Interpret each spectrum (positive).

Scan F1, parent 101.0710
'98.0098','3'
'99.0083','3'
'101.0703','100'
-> Ion formula probably C4H9N2O+. RT = 774 s

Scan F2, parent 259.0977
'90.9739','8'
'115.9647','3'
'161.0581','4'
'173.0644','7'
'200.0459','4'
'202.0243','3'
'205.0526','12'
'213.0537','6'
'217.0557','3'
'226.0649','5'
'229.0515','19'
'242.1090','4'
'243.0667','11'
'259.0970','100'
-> Ion formula probably C15H15O4+. RT = 810 s

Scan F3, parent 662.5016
'87.0427','3'
'99.0262','2'
'119.0352','2'
'136.0336','4'
'136.0615','100' (C5H6N5+)
'137.0655','5'
'215.0422','2'
'239.2348','2'
'284.8133','2'
'337.1099','2'
'487.2815','2'
'535.4627','2'
'659.4906','2'
'662.5021','56' (precursor)
-> Ion formula probably C40H64N5O3+. RT = 779 s

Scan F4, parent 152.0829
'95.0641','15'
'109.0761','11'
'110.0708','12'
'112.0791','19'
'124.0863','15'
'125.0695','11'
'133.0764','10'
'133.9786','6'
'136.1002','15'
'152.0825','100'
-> Ion formula probably C7H10N3O+. A better scan would help confirm this. RT = 796 s

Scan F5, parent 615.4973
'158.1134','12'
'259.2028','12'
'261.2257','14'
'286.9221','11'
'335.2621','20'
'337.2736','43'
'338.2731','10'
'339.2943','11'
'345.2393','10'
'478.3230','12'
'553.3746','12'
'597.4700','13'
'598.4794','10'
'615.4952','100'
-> The ion is C39H67O5+. A better scan would help confirm this. RT = 754 s

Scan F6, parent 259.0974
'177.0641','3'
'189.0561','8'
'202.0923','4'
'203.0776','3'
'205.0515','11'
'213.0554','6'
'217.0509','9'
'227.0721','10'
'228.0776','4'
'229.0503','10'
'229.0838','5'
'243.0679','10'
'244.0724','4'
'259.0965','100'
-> Ion formula probably C15H15O4+. RT = 776 s

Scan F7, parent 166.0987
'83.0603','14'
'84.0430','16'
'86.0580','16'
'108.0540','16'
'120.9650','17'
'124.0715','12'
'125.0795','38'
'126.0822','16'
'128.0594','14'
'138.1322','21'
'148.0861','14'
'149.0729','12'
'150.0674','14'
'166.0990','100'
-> The ion is C8H12N3O+. A better scan would help confirm this. RT = 795 s

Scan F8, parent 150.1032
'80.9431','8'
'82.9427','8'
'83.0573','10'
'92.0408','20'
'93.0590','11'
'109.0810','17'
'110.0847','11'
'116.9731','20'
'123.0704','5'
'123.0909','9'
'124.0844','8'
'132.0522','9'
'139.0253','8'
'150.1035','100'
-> Ion formula probably C8H12N3+. A better scan would help confirm this. RT = 798 s

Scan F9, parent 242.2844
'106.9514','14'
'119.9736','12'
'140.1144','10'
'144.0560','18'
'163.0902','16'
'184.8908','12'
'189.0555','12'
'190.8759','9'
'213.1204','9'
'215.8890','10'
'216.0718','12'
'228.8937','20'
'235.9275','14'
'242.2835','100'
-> Ion formula probably C16H36N+. RT = 763 s

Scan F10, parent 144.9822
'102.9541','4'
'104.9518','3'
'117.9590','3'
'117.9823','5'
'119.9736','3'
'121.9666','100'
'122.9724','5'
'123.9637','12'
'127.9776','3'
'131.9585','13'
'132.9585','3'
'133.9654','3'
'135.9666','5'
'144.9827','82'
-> Likely inorganic or metal-containing ion. RT = 772 s

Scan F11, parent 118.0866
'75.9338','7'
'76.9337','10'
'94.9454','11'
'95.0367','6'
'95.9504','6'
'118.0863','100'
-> Ion formula probably C5H12NO2+. RT = 739 s

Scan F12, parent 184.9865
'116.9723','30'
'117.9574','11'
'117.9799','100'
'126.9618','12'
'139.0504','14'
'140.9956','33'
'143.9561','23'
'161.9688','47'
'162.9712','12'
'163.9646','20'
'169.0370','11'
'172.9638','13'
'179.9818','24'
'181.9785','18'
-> Likely inorganic or metal-containing ion. RT = 797 s

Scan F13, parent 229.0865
'155.0829','2'
'159.0450','2' (C10H7O2+ loss of C4H6O)
'163.9679','3'
'175.0400','11' (C10H7O3+ loss of C4H6)
'181.9750','4'
'184.9652','1'
'187.0391','1' (C11H7O3+ loss of C3H6)
'187.0788','2'
'188.9838','2'
'201.0561','3' (C12H9O3+ loss of C2H4)
'211.0739','2' (C14H11O2+ loss of H2O)
'213.0542','12' (C13H9O3+ loss of CH4)
'214.0569','2'
'229.0873','100' (precursor)
-> The ion is C14H13O3+. A better scan would help confirm this. RT = 763 s.
Candidates for C14H12O3 [M+H]+, with the chance of each: 13% Seselin, CC1(C)C=Cc2c(ccc3ccc(=O)oc23)O1; 7% 2,2-dimethylpyrano[2,3-b]chromen-5-one, CC1(C)C=Cc2c(oc3ccccc3c2=O)O1; 6% 2,2-dimethylpyrano[3,2-h]chromen-9-one, CC1(C)C=Cc2ccc3ccc(=O)oc3c2O1; 3% 2,2-dimethylpyrano[3,2-c]chromen-5-one, CC1(C)C=Cc2c(c3ccccc3oc2=O)O1; 71% not listed

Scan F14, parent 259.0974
'161.1096','4'
'173.0590','3' (C11H9O2+ loss of C4H6O2)
'177.0544','4' (C10H9O3+ loss of C5H6O)
'189.0558','10' (C11H9O3+ loss of C4H6O)
'201.0522','4'
'205.0481','6'
'215.0730','3'
'216.0409','3'
'217.0446','5'
'227.0709','10' (C14H11O3+ loss of CH4O)
'229.0489','15' (C13H9O4+ loss of C2H6)
'243.0676','10' (C14H11O4+ loss of CH4)
'244.0722','5'
'259.0980','100' (precursor)
-> C15H15O4+; most likely C15H14O4 as [M+H]+. No structure assigned. RT = 741 s.
Candidates for C15H14O4 [M+H]+, with the chance of each: 24% Xanthoxyletin, COc1c2c(cc3oc(=O)ccc13)OC(C)(C)C=C2; 7% 5-Methoxyseselin, COc1cc2c(c3oc(=O)ccc13)C=CC(C)(C)O2; 69% not listed

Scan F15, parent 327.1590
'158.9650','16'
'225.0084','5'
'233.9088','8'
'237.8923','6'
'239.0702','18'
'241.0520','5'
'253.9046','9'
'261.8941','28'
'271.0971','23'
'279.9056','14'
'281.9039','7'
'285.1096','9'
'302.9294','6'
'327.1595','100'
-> Ion formula probably C20H23O4+. RT = 779 s

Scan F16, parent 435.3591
'98.9526','6'
'98.9833','100' (H4O4P+)
'113.1325','27' (C8H17+)
'116.9953','15'
'156.9983','4'
'184.8937','7'
'294.9317','5'
'302.8314','6'
'310.9397','5'
'311.7722','5'
'323.2227','4'
'353.7644','4'
'364.2679','7'
'414.7610','5'
-> C24H52O4P+; most likely C24H51O4P as [M+H]+. No structure assigned. Likely class: Organic phosphoric acids and derivatives. RT = 740 s.
Candidates for C24H51O4P [M+H]+, with the chance of each: 26% Tris(2-ethylhexyl)phosphate, CCCCC(CC)COP(=O)(OCC(CC)CCCC)OCC(CC)CCCC; 74% not listed

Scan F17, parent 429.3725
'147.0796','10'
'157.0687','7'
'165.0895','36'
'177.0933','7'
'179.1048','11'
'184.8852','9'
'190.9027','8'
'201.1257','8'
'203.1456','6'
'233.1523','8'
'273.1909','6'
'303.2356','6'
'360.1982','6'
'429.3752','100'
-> Ion formula probably C29H49O2+. RT = 764 s

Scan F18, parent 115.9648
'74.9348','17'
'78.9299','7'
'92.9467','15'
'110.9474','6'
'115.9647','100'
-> Likely inorganic or metal-containing ion. A better scan would help confirm this. RT = 777 s

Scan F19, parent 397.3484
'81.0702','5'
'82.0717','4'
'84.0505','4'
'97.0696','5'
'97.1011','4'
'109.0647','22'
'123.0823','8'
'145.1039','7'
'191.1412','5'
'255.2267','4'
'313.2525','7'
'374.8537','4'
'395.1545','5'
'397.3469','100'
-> By mass alone: 97.1011 C7H13+, 81.0702 C6H9+. No confident formula. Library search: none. RT = 749 s

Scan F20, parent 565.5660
'90.9790','2'
'281.2936','9' (C18H37N2+)
'282.2786','53' (C18H36NO+)
'283.2823','13'
'299.3081','9' (C18H39N2O+)
'306.3177','5' (C21H40N+)
'309.3290','7' (C20H41N2+)
'310.3111','60' (C20H40NO+)
'311.3137','14'
'327.3385','12' (C20H43N2O+)
'337.1028','4'
'548.5094','6'
'550.5182','10'
'565.5674','100' (precursor)
-> Likely N-[2-(hexadecanoylamino)ethyl]octadecanamide, CCCCCCCCCCCCCCCCCC(=O)NCCNC(=O)CCCCCCCCCCCCCCC or a close isomer (C36H72N2O2, [M+H]+). RT = 783 s.
Candidates for C36H72N2O2 [M+H]+, with the chance of each: 71% N-[2-(hexadecanoylamino)ethyl]octadecanamide, CCCCCCCCCCCCCCCCCC(=O)NCCNC(=O)CCCCCCCCCCCCCCC; 29% not listed

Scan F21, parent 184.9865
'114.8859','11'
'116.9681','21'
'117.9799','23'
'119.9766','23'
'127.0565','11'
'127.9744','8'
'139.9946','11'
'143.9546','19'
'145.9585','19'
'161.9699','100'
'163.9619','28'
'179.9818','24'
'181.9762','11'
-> Likely inorganic or metal-containing ion. RT = 768 s

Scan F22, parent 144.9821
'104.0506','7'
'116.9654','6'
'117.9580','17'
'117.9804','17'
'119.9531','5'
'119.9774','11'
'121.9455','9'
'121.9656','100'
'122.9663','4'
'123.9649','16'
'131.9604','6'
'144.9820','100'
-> Likely inorganic or metal-containing ion. RT = 738 s

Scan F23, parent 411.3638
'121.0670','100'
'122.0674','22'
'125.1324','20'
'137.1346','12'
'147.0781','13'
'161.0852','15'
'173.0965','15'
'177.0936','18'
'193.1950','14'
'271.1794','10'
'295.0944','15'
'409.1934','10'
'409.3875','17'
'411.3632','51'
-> Ion formula probably C29H47O+. A better scan would help confirm this. Much of the strong signal is not assigned to this ion. RT = 780 s

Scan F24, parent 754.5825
'276.2713','36' (C19H34N+)
'277.2698','13'
'280.2638','14' (C18H34NO+)
'376.3222','10' (C24H42NO2+)
'510.5006','8'
'538.4967','13'
'556.5059','14'
'558.5269','9' (C37H68NO2+)
'574.5192','68' (C37H68NO3+)
'575.5251','19'
'592.5309','8' (C37H70NO4+)
'736.5726','100' (C43H78NO8+ loss of H2O)
'737.5745','42'
'738.5826','9'
-> C43H80NO9+; most likely C43H79NO9 as [M+H]+. No structure assigned. RT = 750 s

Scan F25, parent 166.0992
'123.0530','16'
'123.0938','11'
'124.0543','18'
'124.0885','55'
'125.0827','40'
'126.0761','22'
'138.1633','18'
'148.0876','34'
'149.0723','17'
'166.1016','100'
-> Mass differences fit NH3 to 149.0723, C2H2O to 124.0885, HNCO to 123.0938. No confident formula. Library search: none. RT = 766 s

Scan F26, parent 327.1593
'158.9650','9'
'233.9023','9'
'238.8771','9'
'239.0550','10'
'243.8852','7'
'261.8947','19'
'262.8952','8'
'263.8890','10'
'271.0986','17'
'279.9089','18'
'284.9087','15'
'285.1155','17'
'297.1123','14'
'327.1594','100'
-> Ion formula probably C20H23O4+. RT = 743 s

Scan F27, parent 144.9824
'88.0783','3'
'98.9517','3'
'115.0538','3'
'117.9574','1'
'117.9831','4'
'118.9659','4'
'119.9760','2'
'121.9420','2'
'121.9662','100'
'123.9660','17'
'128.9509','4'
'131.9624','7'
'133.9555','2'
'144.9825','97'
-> Likely inorganic or metal-containing ion. RT = 804 s

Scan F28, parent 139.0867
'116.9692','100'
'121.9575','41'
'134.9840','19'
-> Ion formula probably C7H11N2O+. RT = 774 s

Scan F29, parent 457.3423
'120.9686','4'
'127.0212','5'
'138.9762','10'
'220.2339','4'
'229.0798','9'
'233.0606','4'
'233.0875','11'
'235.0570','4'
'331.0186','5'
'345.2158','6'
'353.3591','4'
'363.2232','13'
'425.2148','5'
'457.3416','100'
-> Ion formula probably C24H51NaO4P+. RT = 741 s

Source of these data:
Sample origin: Citrus sinensis
Acquired on: maXis 4G
Preparation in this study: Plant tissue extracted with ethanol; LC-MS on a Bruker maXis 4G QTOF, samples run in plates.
Hlb disease rating: 3
Material: Roots
Strain: Hamlin
Genotype: rootstock: Swingle
Dataset: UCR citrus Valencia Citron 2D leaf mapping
